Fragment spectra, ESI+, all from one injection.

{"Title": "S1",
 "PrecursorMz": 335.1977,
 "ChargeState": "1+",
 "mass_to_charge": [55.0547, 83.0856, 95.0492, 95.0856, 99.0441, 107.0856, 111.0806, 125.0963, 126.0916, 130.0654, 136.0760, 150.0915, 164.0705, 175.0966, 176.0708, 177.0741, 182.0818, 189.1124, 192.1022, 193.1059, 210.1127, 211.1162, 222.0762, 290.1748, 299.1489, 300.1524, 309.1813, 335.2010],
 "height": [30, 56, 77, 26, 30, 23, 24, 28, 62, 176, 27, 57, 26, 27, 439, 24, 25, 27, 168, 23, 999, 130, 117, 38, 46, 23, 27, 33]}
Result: Ion formula probably C18H27N2O4+. tR 3.1 min.
Peak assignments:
  83.0856: C6H11+
  95.0492: C6H7O+
  126.0916: C7H12NO+
  130.0654: C9H8N+
  150.0915: C9H12NO+
  176.0708: C10H10NO2+
  192.1022: C11H14NO2+
  210.1127: C11H16NO3+
  222.0762: C11H12NO4+

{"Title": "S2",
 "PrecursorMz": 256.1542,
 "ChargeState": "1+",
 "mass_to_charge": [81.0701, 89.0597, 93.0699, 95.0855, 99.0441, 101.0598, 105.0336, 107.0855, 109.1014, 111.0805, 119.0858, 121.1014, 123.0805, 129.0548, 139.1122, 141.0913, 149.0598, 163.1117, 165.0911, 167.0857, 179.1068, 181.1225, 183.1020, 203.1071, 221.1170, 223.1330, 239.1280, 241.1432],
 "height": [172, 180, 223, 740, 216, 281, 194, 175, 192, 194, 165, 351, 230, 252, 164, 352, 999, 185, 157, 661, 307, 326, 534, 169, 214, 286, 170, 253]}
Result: C13H22NO4+; most likely C13H18O4 as [M+NH4]+. No structure assigned. Likely class: Benzene and substituted derivatives. tR 3.2 min.
Peak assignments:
  81.0701: C6H9+
  89.0597: C4H9O2+
  93.0699: C7H9+
  95.0855: C7H11+
  99.0441: C5H7O2+
  101.0598: C5H9O2+
  105.0336: C7H5O+
  107.0855: C8H11+
  109.1014: C8H13+
  111.0805: C7H11O+
  119.0858: C9H11+
  121.1014: C9H13+
  123.0805: C8H11O+
  129.0548: C6H9O3+
  139.1122: C9H15O+
  141.0913: C8H13O2+
  163.1117: C11H15O+
  165.0911: C10H13O2+
  167.0857: C13H11+
  179.1068: C11H15O2+
  181.1225: C11H17O2+
  183.1020: C10H15O3+
  203.1071: C13H15O2+
  221.1170: C13H17O3+
  239.1280: C13H19O4+
Ranked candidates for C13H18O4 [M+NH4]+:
  2-(2-ethoxyethoxy)ethyl benzoate, CCOCCOCCOC(=O)c1ccccc1, p=22%
  none of these, p=78%

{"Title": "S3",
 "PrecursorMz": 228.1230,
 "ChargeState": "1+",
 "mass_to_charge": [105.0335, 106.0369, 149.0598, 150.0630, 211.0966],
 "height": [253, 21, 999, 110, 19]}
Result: Likely 2-(2-Hydroxyethoxy)ethyl benzoate, O=C(OCCOCCO)c1ccccc1 (C11H14O4, [M+NH4]+). Likely class: Benzene and substituted derivatives. tR 3.2 min.
Peak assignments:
  105.0335: C7H5O+ benzoyl
  149.0598: C9H9O2+ (piece *CCOC(=O)c1ccccc1)
Ranked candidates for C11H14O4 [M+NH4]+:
  2-(2-Hydroxyethoxy)ethyl benzoate, O=C(OCCOCCO)c1ccccc1, p=82%
  none of these, p=18%

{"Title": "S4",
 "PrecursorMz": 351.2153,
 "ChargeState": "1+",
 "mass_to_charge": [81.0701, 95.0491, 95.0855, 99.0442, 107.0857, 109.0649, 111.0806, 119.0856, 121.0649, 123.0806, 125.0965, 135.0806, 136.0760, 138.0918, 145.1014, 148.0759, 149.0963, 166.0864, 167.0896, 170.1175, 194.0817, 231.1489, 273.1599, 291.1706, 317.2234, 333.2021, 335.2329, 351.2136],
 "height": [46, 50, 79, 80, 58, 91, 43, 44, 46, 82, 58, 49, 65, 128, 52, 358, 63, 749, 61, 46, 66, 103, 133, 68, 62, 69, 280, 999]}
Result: Fragments with one fitting formula: 170.1175 C9H16NO2+, 149.0963 C10H13O+, 145.1014 C11H13+, 138.0918 C8H12NO+, 136.0760 C8H10NO+, 135.0806 C9H11O+, 125.0965 C8H13O+, 123.0806 C8H11O+, 121.0649 C8H9O+, 119.0856 C9H11+, 111.0806 C7H11O+, 109.0649 C7H9O+, 107.0857 C8H11+, 99.0442 C5H7O2+, 95.0855 C7H11+, 95.0491 C6H7O+, 81.0701 C6H9+. tR 3.2 min.

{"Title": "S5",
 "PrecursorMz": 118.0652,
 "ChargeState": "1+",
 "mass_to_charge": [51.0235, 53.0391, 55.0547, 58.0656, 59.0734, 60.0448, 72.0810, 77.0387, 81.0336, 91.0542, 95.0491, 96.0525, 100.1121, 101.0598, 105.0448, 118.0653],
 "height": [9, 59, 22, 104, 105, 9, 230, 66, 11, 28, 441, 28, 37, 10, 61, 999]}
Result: Ion formula C8H8N+; adduct and structure open. tR 3.2 min.

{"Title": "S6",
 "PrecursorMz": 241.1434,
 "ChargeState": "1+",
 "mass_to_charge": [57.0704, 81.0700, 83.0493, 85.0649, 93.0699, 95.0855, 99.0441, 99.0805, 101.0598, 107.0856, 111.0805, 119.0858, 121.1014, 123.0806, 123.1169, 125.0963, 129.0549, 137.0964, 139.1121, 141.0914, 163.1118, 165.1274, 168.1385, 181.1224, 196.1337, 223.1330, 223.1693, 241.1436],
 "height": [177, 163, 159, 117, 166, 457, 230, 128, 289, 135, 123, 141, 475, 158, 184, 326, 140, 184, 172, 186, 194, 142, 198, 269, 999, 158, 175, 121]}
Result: Ion formula probably C13H21O4+. tR 3.2 min.
Peak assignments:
  57.0704: C4H9+
  81.0700: C6H9+
  83.0493: C5H7O+
  85.0649: C5H9O+
  93.0699: C7H9+
  95.0855: C7H11+
  99.0441: C5H7O2+
  99.0805: C6H11O+
  101.0598: C5H9O2+
  107.0856: C8H11+
  111.0805: C7H11O+
  119.0858: C9H11+
  121.1014: C9H13+
  123.0806: C8H11O+
  123.1169: C9H15+
  125.0963: C8H13O+
  129.0549: C6H9O3+
  137.0964: C9H13O+
  139.1121: C9H15O+
  141.0914: C8H13O2+
  163.1118: C11H15O+
  165.1274: C11H17O+
  181.1224: C11H17O2+
  223.1330: C13H19O3+
  241.1436: C13H21O4+ (precursor)
Ranked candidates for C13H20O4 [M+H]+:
  bis(prop-2-enyl) heptanedioate, C=CCOC(=O)CCCCCC(=O)OCC=C, p=4%
  C#CCOC(=O)CCCCCCCCC(=O)O (in silico), p=3%
  9-acetyloxynona-2,7-dienyl acetate, CC(=O)OCC=CCCCC=CCOC(C)=O, p=3%
  none of these, p=90%

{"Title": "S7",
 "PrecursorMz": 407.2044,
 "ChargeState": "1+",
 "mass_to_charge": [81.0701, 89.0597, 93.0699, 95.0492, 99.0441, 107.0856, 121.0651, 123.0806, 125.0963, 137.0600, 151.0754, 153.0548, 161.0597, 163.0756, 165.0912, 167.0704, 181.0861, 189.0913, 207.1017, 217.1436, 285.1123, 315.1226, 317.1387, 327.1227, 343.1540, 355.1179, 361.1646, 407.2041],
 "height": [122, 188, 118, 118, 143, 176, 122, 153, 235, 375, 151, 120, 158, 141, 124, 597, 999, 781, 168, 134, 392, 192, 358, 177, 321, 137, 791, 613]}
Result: Ion formula probably C20H32NaO7+. This ion alone may not settle the call. tR 3.2 min.
Peak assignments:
  81.0701: C6H9+
  89.0597: C4H9O2+
  93.0699: C7H9+
  95.0492: C6H7O+
  99.0441: C5H7O2+
  107.0856: C8H11+
  121.0651: C8H9O+
  123.0806: C8H11O+
  125.0963: C8H13O+
  137.0600: C8H9O2+
  151.0754: C9H11O2+
  153.0548: C8H9O3+
  161.0597: C10H9O2+
  163.0756: C10H11O2+
  165.0912: C10H13O2+
  167.0704: C9H11O3+
  181.0861: C10H13O3+
  189.0913: C12H13O2+
  207.1017: C12H15O3+
  217.1436: C11H21O4+
  407.2041: C20H32NaO7+ (precursor)

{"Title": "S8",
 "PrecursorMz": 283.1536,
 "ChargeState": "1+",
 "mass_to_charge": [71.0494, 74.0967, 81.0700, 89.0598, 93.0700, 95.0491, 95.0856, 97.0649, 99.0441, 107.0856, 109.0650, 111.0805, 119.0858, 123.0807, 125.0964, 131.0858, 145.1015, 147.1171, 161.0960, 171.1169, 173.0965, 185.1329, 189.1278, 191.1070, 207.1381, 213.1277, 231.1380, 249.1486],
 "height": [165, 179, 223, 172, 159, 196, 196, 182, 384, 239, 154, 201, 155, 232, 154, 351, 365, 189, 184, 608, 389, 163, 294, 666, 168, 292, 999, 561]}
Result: Ion formula probably C15H23O5+. This scan alone may not settle the call. tR 3.2 min.
Peak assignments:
  71.0494: C4H7O+
  81.0700: C6H9+
  89.0598: C4H9O2+
  93.0700: C7H9+
  95.0491: C6H7O+
  95.0856: C7H11+
  97.0649: C6H9O+
  99.0441: C5H7O2+
  107.0856: C8H11+
  109.0650: C7H9O+
  111.0805: C7H11O+
  119.0858: C9H11+
  123.0807: C8H11O+
  125.0964: C8H13O+
  131.0858: C10H11+
  145.1015: C11H13+
  147.1171: C11H15+
  161.0960: C11H13O+
  171.1169: C13H15+
  173.0965: C12H13O+
  185.1329: C14H17+
  189.1278: C13H17O+
  191.1070: C12H15O2+
  207.1381: C13H19O2+
Ranked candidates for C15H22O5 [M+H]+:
  artemisinin, CC1CCC2C(C)C(=O)OC3OC4(C)CCC1C32OO4, p=10%
  CC1CCC2CC(=O)OC3(C)OC4(C)CCC1C23OO4, p=5%
  CC1COC2OC3(C)CCC4C(C)C(=O)CC1C24OO3, p=3%
  none of these, p=82%

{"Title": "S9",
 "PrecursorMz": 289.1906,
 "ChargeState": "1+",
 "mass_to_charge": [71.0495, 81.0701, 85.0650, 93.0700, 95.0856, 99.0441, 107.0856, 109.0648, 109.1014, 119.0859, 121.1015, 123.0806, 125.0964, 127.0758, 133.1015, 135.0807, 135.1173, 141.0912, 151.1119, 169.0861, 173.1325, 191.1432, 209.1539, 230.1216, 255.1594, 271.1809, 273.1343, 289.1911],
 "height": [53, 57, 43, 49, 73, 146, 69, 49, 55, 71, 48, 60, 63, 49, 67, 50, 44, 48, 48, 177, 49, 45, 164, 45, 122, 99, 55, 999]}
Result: Losses from the precursor: H2O to 271.1809. Fragments with one fitting formula: 173.1325 C13H17+, 151.1119 C10H15O+, 141.0912 C8H13O2+, 135.1173 C10H15+, 135.0807 C9H11O+, 133.1015 C10H13+, 127.0758 C7H11O2+, 125.0964 C8H13O+, 123.0806 C8H11O+, 121.1015 C9H13+, 119.0859 C9H11+, 109.1014 C8H13+, 109.0648 C7H9O+, 107.0856 C8H11+, 99.0441 C5H7O2+, 95.0856 C7H11+, 93.0700 C7H9+, 85.0650 C5H9O+, 81.0701 C6H9+, 71.0495 C4H7O+. tR 3.2 min.

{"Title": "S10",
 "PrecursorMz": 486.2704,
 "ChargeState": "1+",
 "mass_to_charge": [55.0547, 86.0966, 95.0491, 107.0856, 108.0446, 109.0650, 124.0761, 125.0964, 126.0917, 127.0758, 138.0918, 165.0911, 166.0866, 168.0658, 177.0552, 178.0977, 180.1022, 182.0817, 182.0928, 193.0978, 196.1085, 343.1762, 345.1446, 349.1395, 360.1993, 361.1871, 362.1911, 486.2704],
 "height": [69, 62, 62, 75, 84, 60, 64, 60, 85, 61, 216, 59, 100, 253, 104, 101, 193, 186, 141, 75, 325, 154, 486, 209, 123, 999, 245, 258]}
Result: Fragments with one fitting formula: 168.0658 C8H10NO3+, 166.0866 C9H12NO2+, 138.0918 C8H12NO+, 127.0758 C7H11O2+, 126.0917 C7H12NO+, 125.0964 C8H13O+, 124.0761 C7H10NO+, 109.0650 C7H9O+, 108.0446 C6H6NO+, 107.0856 C8H11+, 95.0491 C6H7O+, 86.0966 C5H12N+, 55.0547 C4H7+. tR 3.2 min.

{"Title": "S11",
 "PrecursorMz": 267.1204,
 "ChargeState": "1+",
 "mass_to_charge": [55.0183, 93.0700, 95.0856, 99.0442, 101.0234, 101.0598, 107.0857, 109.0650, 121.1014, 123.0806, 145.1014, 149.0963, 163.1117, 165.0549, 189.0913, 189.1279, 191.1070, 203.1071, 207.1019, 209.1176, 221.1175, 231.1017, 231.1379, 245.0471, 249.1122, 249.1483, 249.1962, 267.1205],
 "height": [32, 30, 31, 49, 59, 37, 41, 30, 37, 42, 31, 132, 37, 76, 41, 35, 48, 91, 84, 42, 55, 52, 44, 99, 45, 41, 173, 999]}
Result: C12H20NaO5+; most likely C12H20O5 as [M+Na]+. No structure assigned. This scan alone may not settle the call. tR 3.2 min.
Peak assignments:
  55.0183: C3H3O+
  93.0700: C7H9+
  95.0856: C7H11+
  99.0442: C5H7O2+
  101.0234: C4H5O3+
  101.0598: C5H9O2+
  107.0857: C8H11+
  109.0650: C7H9O+
  121.1014: C9H13+
  123.0806: C8H11O+
  145.1014: C11H13+
  149.0963: C10H13O+
  163.1117: C11H15O+
  165.0549: C9H9O3+
  189.0913: C12H13O2+
  191.1070: C12H15O2+
  207.1019: C12H15O3+
  209.1176: C12H17O3+
  267.1205: C12H20NaO5+ (precursor)

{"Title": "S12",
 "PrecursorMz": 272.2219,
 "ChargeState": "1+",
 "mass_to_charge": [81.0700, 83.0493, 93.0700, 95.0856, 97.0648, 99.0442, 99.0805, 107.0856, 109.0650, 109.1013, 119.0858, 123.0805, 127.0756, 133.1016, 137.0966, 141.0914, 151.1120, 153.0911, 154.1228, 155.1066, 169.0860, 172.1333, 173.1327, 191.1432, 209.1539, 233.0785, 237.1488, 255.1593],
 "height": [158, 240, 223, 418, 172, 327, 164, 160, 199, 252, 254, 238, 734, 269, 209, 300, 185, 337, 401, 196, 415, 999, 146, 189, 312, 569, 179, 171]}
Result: Ion formula C15H30NO3+; adduct and structure open. This scan alone may not settle the call. tR 3.2 min.
Peak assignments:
  81.0700: C6H9+
  83.0493: C5H7O+
  93.0700: C7H9+
  95.0856: C7H11+
  97.0648: C6H9O+
  99.0442: C5H7O2+
  99.0805: C6H11O+
  107.0856: C8H11+
  109.0650: C7H9O+
  109.1013: C8H13+
  119.0858: C9H11+
  123.0805: C8H11O+
  127.0756: C7H11O2+
  133.1016: C10H13+
  137.0966: C9H13O+
  141.0914: C8H13O2+
  154.1228: C9H16NO+
  155.1066: C9H15O2+
  172.1333: C9H18NO2+
  173.1327: C13H17+
  191.1432: C13H19O+
  209.1539: C13H21O2+

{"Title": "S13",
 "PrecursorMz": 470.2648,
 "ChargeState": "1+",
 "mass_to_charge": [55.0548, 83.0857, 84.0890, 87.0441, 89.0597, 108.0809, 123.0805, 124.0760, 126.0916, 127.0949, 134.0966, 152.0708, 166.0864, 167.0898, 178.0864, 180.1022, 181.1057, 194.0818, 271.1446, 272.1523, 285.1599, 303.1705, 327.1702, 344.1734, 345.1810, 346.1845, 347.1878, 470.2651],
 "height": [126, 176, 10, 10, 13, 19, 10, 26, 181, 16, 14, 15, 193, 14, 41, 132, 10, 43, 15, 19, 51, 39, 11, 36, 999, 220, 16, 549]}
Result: Ion formula probably C26H36N3O5+. May be an in-source fragment. tR 3.2 min.
Peak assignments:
  55.0548: C4H7+
  83.0857: C6H11+
  126.0916: C7H12NO+
  166.0864: C9H12NO2+
  178.0864: C10H12NO2+
  180.1022: C10H14NO2+
  194.0818: C10H12NO3+
  285.1599: C17H21N2O2+
  345.1810: C19H25N2O4+
  470.2651: C26H36N3O5+ (precursor)

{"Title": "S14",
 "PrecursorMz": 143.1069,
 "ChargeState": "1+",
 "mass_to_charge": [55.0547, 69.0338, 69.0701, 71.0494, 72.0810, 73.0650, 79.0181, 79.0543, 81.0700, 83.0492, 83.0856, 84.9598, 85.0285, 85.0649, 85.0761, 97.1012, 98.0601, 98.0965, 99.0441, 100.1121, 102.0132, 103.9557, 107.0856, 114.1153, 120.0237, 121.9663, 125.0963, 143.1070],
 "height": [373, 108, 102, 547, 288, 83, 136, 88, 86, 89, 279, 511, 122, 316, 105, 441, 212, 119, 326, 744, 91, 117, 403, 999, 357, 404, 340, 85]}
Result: Ion formula probably C8H15O2+. Some main peaks are unassigned, so the spectrum may be mixed. tR 3.3 min.

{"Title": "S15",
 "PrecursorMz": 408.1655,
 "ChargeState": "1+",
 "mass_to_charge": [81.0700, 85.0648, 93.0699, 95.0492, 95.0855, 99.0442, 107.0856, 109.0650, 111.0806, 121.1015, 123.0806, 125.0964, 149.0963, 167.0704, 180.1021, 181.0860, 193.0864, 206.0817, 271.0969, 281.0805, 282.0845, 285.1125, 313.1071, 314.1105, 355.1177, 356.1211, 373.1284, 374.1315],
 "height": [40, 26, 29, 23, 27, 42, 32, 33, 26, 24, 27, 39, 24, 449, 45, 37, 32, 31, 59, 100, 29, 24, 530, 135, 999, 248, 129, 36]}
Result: Tentatively COc1cc(CCC(=O)O)cc(-c2cc(CCC(=O)O)cc(OC)c2O)c1O (C20H22O8, [M+NH4]+). tR 3.3 min.
Peak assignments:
  81.0700: C6H9+
  99.0442: C5H7O2+
  167.0704: C9H11O3+
  180.1021: C10H14NO2+
  271.0969: C16H15O4+
  281.0805: C17H13O4+
  313.1071: C18H17O5+
  355.1177: C20H19O6+
  373.1284: C20H21O7+
Ranked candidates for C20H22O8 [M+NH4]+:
  COc1cc(CCC(=O)O)cc(-c2cc(CCC(=O)O)cc(OC)c2O)c1O, p=60%
  none of these, p=40%

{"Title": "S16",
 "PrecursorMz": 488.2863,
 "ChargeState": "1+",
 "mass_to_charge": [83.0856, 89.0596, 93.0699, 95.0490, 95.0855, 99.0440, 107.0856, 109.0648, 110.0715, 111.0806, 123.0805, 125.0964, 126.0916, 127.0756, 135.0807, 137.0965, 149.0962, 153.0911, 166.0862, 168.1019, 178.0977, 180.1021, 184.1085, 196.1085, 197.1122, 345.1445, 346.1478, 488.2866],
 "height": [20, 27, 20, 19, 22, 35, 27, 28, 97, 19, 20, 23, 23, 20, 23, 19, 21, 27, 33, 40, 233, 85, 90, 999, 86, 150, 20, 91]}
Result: Tentative formulas, best first: C25H38N5O5+ (score 0.11, explains 100%). Fragments with one fitting formula: 110.0715 C5H8N3+. tR 3.3 min.

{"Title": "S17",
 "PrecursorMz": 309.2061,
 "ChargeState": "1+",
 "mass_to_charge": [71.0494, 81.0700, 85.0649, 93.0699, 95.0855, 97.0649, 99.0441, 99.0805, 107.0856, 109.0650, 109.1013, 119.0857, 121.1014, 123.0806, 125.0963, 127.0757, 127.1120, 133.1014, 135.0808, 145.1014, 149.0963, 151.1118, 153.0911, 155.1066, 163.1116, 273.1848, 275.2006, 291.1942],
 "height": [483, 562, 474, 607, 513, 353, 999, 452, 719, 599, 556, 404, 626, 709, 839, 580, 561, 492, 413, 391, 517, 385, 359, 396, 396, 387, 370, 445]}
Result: Losses from the precursor: 2 H2O to 273.1848. Fragments with one fitting formula: 163.1116 C11H15O+, 155.1066 C9H15O2+, 151.1118 C10H15O+, 149.0963 C10H13O+, 145.1014 C11H13+, 135.0808 C9H11O+, 133.1014 C10H13+, 127.1120 C8H15O+, 127.0757 C7H11O2+, 125.0963 C8H13O+, 123.0806 C8H11O+, 121.1014 C9H13+, 119.0857 C9H11+, 109.1013 C8H13+, 109.0650 C7H9O+, 107.0856 C8H11+, 99.0805 C6H11O+, 99.0441 C5H7O2+, 97.0649 C6H9O+, 95.0855 C7H11+, 93.0699 C7H9+, 85.0649 C5H9O+, 81.0700 C6H9+, 71.0494 C4H7O+. tR 3.3 min.

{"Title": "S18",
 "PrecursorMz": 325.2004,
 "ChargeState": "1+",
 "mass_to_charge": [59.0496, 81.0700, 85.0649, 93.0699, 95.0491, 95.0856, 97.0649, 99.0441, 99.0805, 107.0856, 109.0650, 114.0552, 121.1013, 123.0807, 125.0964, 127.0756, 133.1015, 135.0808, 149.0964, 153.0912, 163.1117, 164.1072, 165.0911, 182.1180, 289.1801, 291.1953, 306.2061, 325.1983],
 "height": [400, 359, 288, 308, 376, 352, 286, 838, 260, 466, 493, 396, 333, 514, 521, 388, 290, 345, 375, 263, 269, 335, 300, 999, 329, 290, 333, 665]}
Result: Losses from the precursor: 2 H2O to 289.1801. Fragments with one fitting formula: 164.1072 C10H14NO+, 163.1117 C11H15O+, 149.0964 C10H13O+, 135.0808 C9H11O+, 133.1015 C10H13+, 127.0756 C7H11O2+, 125.0964 C8H13O+, 123.0807 C8H11O+, 121.1013 C9H13+, 114.0552 C5H8NO2+, 109.0650 C7H9O+, 107.0856 C8H11+, 99.0805 C6H11O+, 99.0441 C5H7O2+, 97.0649 C6H9O+, 95.0856 C7H11+, 95.0491 C6H7O+, 93.0699 C7H9+, 85.0649 C5H9O+, 81.0700 C6H9+, 59.0496 C3H7O+. tR 3.3 min.

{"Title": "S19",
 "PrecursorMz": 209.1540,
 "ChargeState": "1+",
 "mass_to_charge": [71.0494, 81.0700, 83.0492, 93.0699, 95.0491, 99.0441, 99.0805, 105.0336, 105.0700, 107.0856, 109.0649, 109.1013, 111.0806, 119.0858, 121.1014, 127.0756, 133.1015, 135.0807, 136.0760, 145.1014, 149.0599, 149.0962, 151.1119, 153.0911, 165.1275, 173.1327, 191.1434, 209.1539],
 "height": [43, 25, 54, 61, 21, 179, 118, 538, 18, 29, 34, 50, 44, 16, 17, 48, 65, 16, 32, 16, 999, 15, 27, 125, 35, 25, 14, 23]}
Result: C13H21O2+; most likely C13H20O2 as [M+H]+. No structure assigned. Some main peaks are unassigned, so the spectrum may be mixed. tR 3.4 min.

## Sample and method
Species: Homo sapiens
Instrument: Q Exactive
Study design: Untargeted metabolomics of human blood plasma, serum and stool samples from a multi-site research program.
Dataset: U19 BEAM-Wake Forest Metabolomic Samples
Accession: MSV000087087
